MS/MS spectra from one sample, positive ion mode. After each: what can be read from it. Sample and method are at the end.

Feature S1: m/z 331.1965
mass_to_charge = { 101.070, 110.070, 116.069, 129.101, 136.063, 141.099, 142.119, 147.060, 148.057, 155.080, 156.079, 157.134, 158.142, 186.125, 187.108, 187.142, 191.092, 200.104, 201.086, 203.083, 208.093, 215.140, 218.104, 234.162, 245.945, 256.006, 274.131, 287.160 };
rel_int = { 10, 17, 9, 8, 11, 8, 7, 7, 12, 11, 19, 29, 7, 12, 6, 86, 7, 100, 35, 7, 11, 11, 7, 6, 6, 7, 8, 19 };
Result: Likely formula C14H26N4O5 ([M+H]+, ion C14H27N4O5+). Estimated probability 0.81. Elutes at 2.2 min.
Peak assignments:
  101.070 C4H9N2O+
  110.070 C5H8N3+
  136.063 C7H8N2O+•
  155.080 C7H11N2O2+ loss of C7H16N2O3
  187.108 C8H15N2O3+ loss of C6H12N2O2
  187.142 C9H19N2O2+ loss of C5H8N2O3
  201.086 C8H13N2O4+ loss of C6H14N2O
  215.140 C13H17N3+•
  287.160 C13H23N2O5+ loss of CH4N2

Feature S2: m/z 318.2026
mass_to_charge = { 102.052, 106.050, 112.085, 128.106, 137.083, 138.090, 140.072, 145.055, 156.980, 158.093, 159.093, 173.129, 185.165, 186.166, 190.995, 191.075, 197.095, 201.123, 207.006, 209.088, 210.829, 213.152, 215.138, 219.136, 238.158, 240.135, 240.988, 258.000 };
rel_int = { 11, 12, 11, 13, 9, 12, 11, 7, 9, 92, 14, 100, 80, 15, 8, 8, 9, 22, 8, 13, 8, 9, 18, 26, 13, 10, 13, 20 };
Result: Likely formula C14H27N3O5 ([M+H]+, ion C14H28N3O5+). A better scan would help confirm this. Estimated probability 0.77. Elutes at 2.3 min.
Ranked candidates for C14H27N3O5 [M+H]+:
  Ser-Leu-Val, CC(C)CC(NC(=O)C(N)CO)C(=O)NC(C(=O)O)C(C)C, p=0.27
  Val-Leu-Ser, CC(C)CC(NC(=O)C(N)C(C)C)C(=O)NC(CO)C(=O)O, p=0.07
  Ser-Ile-Val, CCC(C)C(NC(=O)C(N)CO)C(=O)NC(C(=O)O)C(C)C, p=0.03
  other, p=0.63
Peak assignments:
  106.050 C3H8NO3+
  112.085 C5H10N3+
  128.106 C7H14NO+ loss of C7H14N2O4
  138.090 C8H12NO+ loss of C6H16N2O4
  173.129 C8H17N2O2+ loss of C6H11NO3
  185.165 C10H21N2O+ loss of C4H7NO4
  201.123 C9H17N2O3+ loss of C5H11NO2
  215.138 C10H19N2O3+ loss of C4H9NO2
  219.136 C12H17N3O+•
  240.135 C13H20O4+•

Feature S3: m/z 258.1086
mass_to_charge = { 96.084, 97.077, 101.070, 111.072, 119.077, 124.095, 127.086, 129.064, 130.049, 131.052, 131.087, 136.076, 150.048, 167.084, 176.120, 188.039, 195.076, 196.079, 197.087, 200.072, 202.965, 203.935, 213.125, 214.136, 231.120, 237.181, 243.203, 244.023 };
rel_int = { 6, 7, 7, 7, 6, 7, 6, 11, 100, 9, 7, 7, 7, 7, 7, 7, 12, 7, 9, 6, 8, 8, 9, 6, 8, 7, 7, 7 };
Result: Likely formula C10H15N3O5 ([M+H]+, ion C10H16N3O5+). Likely class: Carboxylic acids and derivatives. Estimated probability 0.81. Elutes at 2.3 min.
Ranked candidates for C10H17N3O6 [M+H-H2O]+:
  gamma-Glutamylglutamine, NC(=O)CCC(NC(=O)CCC(N)C(=O)O)C(=O)O, p=0.07
  Glu-Gln, NC(=O)CCC(NC(=O)C(N)CCC(=O)O)C(=O)O, p=0.06
  other, p=0.87
Peak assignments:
  101.070 C4H9N2O+ loss of C6H7NO4
  127.086 C6H11N2O+ loss of C4H5NO4
  129.064 C5H9N2O2+ loss of C5H7NO3
  130.049 C5H8NO3+ loss of C5H8N2O2
  195.076 C9H11N2O3+ loss of CH5NO2

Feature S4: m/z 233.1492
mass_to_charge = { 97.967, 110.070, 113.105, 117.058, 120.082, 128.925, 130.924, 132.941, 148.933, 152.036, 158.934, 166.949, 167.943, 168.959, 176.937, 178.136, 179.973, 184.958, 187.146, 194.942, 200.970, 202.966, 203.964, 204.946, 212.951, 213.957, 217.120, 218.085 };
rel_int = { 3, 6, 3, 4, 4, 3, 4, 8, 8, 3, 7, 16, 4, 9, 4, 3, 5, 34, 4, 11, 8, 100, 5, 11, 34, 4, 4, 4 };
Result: Likely inorganic or metal-containing ion. Estimated probability 0.80. Elutes at 2.4 min.

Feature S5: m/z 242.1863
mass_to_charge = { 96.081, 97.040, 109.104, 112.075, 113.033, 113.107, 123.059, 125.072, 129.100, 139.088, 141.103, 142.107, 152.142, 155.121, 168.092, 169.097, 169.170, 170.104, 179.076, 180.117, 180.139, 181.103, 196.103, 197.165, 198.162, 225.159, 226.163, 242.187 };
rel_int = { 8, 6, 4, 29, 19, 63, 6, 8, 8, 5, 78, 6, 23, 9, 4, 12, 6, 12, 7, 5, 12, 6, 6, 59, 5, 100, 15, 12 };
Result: Likely formula C12H23N3O2 ([M+H]+, ion C12H24N3O2+). Estimated probability 0.83. Elutes at 2.5 min.
Ranked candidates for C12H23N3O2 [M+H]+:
  3-(4-aminobutyl)-6-(2-methylpropyl)piperazine-2,5-dione, CC(C)CC1NC(=O)C(CCCCN)NC1=O, p=0.25
  3-(4-aminobutyl)-6-[(2S)-butan-2-yl]piperazine-2,5-dione, CCC(C)C1NC(=O)C(CCCCN)NC1=O (in silico), p=0.06
  other, p=0.69
Peak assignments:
  96.081 C6H10N+ loss of C6H14N2O2
  112.075 C6H10NO+ loss of C6H14N2O
  113.107 C6H13N2+ loss of C6H11NO2
  152.142 C10H18N+ loss of C2H6N2O2
  169.097 C8H13N2O2+ loss of C4H11N
  197.165 C11H21N2O+ loss of CH3NO
  225.159 C12H21N2O2+ loss of NH3
  242.187 precursor

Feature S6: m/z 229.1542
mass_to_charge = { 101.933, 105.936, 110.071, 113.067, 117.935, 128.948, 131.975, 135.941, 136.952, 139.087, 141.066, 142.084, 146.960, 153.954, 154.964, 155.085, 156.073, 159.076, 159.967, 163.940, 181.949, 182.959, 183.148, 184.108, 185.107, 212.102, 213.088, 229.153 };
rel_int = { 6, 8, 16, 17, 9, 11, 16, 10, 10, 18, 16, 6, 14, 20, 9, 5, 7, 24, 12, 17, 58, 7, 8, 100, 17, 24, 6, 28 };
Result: Tentative composition C11H21N2O3+. May be an in-source fragment. Some main peaks are unassigned, so the spectrum may be mixed. Elutes at 2.5 min.

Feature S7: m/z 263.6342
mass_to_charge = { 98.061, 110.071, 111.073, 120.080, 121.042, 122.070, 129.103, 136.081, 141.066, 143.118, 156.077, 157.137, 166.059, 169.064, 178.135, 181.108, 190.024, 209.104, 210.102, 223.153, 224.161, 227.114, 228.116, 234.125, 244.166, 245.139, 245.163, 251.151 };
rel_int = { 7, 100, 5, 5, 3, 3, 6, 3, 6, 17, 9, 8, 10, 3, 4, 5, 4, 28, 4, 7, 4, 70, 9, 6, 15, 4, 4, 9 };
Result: No confident formula. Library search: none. Elutes at 2.6 min.

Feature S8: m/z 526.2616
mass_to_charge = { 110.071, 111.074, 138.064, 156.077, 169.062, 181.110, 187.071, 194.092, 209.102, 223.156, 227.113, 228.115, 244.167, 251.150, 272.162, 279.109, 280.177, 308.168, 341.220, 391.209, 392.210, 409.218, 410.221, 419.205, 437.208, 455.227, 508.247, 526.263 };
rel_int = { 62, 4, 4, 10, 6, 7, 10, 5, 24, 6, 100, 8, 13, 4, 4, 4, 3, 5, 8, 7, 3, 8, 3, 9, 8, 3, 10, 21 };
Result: [M+H]+ of C22H35N7O8; a weak lead is CC(C)CC(NC(=O)CNC(=O)C(N)CCC(=O)O)C(=O)NC(Cc1cnc[nH]1)C(=O)NC(C)C(=O)O or something close to it. Estimated probability 0.52. Elutes at 2.6 min.
Ranked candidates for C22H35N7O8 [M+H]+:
  CC(C)CC(NC(=O)CNC(=O)C(N)CCC(=O)O)C(=O)NC(Cc1cnc[nH]1)C(=O)NC(C)C(=O)O, p=0.24
  CCC(C)C(NC(=O)CNC(=O)C(N)CCC(=O)O)C(=O)NC(Cc1cnc[nH]1)C(=O)NC(C)C(=O)O (in silico), p=0.03
  other, p=0.73
Peak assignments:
  110.071 C5H8N3+
  194.092 C9H12N3O2+
  209.102 C9H13N4O2+
  227.113 C9H15N4O3+
  308.168 C13H26NO7+
  409.218 C18H29N6O5+ loss of C4H7NO3
  508.247 C22H34N7O7+ loss of H2O
  526.263 precursor

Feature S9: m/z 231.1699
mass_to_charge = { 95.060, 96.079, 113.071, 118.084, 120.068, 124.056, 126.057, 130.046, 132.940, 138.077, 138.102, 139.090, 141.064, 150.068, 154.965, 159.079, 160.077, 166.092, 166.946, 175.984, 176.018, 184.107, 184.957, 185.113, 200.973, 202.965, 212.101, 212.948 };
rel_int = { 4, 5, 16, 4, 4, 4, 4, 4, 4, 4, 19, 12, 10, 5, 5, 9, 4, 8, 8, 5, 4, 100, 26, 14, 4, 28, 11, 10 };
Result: Likely inorganic or metal-containing ion. A better scan would help confirm this. Estimated probability 0.78. Elutes at 2.7 min.

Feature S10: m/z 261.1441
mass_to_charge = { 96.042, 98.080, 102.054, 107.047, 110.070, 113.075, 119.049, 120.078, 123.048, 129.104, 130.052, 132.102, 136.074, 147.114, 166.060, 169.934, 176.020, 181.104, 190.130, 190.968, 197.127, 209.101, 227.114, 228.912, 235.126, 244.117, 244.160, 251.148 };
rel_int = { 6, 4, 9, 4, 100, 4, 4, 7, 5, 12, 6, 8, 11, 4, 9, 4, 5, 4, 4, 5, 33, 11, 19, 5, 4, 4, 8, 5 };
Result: Precursor loses CH2O2 + H2O to 197.127. Fragments with one fitting formula: 110.070 C5H8N3+, 102.054 C4H8NO2+. No confident formula. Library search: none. Elutes at 2.7 min.

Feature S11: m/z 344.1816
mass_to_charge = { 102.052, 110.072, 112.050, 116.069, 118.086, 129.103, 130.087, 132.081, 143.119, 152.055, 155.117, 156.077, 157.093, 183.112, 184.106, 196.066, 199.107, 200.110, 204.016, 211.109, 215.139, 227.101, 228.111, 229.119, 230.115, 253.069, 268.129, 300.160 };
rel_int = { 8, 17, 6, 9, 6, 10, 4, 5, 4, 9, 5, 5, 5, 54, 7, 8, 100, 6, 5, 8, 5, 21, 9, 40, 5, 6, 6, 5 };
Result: Tentative composition C15H26N3O6+. Estimated probability 0.58. Elutes at 2.8 min.
Ranked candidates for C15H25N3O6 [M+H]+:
  Pro-Glu-Val, CC(C)C(NC(=O)C(CCC(=O)O)NC(=O)C1CCCN1)C(=O)O, p=0.07
  CC(C)C(NC(=O)C(N)CCC(=O)N1CCCC1C(=O)O)C(=O)O (in silico), p=0.03
  other, p=0.90
Peak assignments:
  110.072 C5H8N3+
  112.050 C4H6N3O+
  116.069 C5H10NO2+
  118.086 C5H12NO2+
  132.081 C9H10N+
  152.055 C4H10NO5+ loss of C11H16N2O
  155.117 C8H15N2O+ loss of C7H11NO5
  156.077 C6H10N3O2+ loss of C9H16O4
  183.112 C9H15N2O2+ loss of C6H11NO4
  199.107 C9H15N2O3+ loss of C6H11NO3
  227.101 C10H15N2O4+ loss of C5H11NO2
  228.111 C13H14N3O+ loss of C2H12O5
  229.119 C13H15N3O+•
  268.129 C12H18N3O4+ loss of C3H8O2

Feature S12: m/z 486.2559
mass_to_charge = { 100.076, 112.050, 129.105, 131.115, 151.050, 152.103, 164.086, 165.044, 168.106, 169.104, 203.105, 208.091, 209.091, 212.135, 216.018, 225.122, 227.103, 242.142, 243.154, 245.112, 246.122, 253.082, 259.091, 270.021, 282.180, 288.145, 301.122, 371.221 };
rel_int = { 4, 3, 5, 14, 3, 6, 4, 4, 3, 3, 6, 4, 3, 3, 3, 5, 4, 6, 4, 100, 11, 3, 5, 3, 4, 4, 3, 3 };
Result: Likely formula C21H35N5O8 ([M+H]+, ion C21H36N5O8+). A better scan would help confirm this. Estimated probability 0.92. Elutes at 2.8 min.
Ranked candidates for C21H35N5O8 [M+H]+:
  CC(C)CC(N)C(=O)NC(CCC(N)=O)C(=O)N1CCCC1C(=O)NC(CCC(=O)O)C(=O)O (in silico), p=0.09
  CCC(C)C(N)C(=O)NC(CCC(N)=O)C(=O)N1CCCC1C(=O)NC(CCC(=O)O)C(=O)O (in silico), p=0.06
  other, p=0.85
Peak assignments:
  152.103 C4H14N3O3+
  203.105 C13H15O2+
  225.122 C11H17N2O3+
  245.112 C10H17N2O5+
  246.122 C13H16N3O2+
  259.091 C10H15N2O6+

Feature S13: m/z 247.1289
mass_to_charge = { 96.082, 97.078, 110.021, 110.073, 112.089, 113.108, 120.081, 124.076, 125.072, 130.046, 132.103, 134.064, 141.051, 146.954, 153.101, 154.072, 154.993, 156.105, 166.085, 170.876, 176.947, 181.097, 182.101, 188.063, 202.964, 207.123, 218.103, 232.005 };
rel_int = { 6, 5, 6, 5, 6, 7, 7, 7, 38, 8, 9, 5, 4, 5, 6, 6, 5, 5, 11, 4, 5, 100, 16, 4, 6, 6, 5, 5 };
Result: Tentative composition C10H19N2O5+. A better scan would help confirm this. Estimated probability 0.84. Elutes at 2.8 min.
Peak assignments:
  124.076 C7H10NO+ loss of C3H9NO4
  141.051 C2H9N2O5+ loss of C8H10
  153.101 C8H13N2O+ loss of C2H6O4
  166.085 C9H12NO2+ loss of CH7NO3
  181.097 C9H13N2O2+ loss of CH6O3

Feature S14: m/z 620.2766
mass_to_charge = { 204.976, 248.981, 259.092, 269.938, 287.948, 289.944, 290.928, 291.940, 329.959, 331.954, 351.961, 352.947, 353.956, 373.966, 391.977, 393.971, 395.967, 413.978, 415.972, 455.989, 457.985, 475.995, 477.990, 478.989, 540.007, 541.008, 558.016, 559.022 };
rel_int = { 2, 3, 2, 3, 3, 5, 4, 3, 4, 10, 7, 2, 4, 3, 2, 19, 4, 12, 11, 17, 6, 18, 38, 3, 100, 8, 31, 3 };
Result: Composition C25H42N5O13+; not identified further. A better scan would help confirm this. Some main peaks are unassigned, so the spectrum may be mixed. Elutes at 2.8 min.

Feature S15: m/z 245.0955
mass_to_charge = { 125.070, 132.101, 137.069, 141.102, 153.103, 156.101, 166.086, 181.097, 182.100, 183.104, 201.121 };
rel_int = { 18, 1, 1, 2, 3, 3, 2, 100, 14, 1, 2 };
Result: [M+H]+ of C10H16N2O3S; a weak lead is Cyclo(L-Pro-OMet), C[S+]([O-])CCC1NC(=O)C2CCCN2C1=O or something close to it. Estimated probability 0.63. Elutes at 2.9 min.
Ranked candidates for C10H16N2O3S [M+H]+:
  Cyclo(L-Pro-OMet), C[S+]([O-])CCC1NC(=O)C2CCCN2C1=O, p=0.63
  other, p=0.37
Peak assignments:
  125.070 C6H9N2O+ loss of C4H8O2S
  181.097 C9H13N2O2+ loss of CH4OS

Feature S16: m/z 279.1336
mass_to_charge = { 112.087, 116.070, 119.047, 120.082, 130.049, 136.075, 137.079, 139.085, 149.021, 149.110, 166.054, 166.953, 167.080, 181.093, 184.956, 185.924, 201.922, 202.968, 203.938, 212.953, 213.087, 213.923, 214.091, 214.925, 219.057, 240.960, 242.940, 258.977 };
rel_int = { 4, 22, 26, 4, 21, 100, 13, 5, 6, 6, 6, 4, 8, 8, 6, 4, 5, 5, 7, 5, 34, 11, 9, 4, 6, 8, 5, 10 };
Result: Likely formula C14H18N2O4 ([M+H]+, ion C14H19N2O4+). A better scan would help confirm this. Estimated probability 0.80. Elutes at 3.0 min.
Peak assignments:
  116.070 C5H10NO2+ loss of C9H9NO2
  130.049 C5H8NO3+ loss of C9H11NO
  136.075 C8H10NO+ loss of C6H9NO3
  167.080 C8H11N2O2+ loss of C6H8O2
  213.087 C9H13N2O4+ loss of C5H6

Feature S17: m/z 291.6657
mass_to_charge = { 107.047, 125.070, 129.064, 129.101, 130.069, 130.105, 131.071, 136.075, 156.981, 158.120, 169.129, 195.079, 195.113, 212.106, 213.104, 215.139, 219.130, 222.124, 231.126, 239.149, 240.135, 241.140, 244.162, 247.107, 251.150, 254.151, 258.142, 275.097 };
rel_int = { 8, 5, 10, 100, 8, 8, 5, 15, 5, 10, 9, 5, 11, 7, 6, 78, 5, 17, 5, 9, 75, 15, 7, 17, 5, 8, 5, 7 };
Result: No confident formula. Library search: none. Elutes at 3.0 min.

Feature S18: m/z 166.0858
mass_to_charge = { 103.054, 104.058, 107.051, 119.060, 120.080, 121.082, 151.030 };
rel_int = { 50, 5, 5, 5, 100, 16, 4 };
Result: Tentatively Phenylalanine, NC(Cc1ccccc1)C(=O)O (C9H11NO2, [M+H]+). Likely class: Carboxylic acids and derivatives. Estimated probability 0.69. Elutes at 3.0 min.
Ranked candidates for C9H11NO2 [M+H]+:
  Phenylalanine, NC(Cc1ccccc1)C(=O)O, p=0.69
  other, p=0.31
Peak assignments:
  103.054 C8H7+ loss of CH5NO2
  120.080 C8H10N+ loss of CH2O2

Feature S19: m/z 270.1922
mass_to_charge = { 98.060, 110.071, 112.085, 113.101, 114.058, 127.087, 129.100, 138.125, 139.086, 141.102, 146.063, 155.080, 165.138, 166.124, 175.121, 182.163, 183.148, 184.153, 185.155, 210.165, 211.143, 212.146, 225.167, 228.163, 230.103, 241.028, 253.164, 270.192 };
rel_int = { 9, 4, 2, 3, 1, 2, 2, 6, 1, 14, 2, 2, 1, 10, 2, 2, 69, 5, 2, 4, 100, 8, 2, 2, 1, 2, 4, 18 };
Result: [M+H]+ of C12H23N5O2; a weak lead is cyclo(L-Leu-Arg), CC(C)CC1NC(=O)C(CCCNC(=N)N)NC1=O or something close to it. Estimated probability 0.50. Elutes at 3.2 min.
Ranked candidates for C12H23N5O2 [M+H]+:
  cyclo(L-Leu-Arg), CC(C)CC1NC(=O)C(CCCNC(=N)N)NC1=O, p=0.36
  CCC(C)C1NC(=O)C(CCCNC(=N)N)NC1=O (in silico), p=0.08
  other, p=0.56
Peak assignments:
  98.060 C5H8NO+ loss of C7H16N4O
  110.071 C5H8N3+ loss of C7H16N2O2
  141.102 C7H13N2O+ loss of C5H11N3O
  183.148 C10H19N2O+ loss of C2H5N3O
  211.143 C11H19N2O2+ loss of CH5N3
  270.192 precursor

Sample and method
Organism: Staphylococcus aureus
MS platform: maXis
Treatment: monoculture
Strain: JE2
Medium: BHI broth, anaerobic
Material: culture supernatant
Time: day 7
Extract: methanol-water (4:1)
Study: C.acnes and S.aureus BHI coculture
Tags: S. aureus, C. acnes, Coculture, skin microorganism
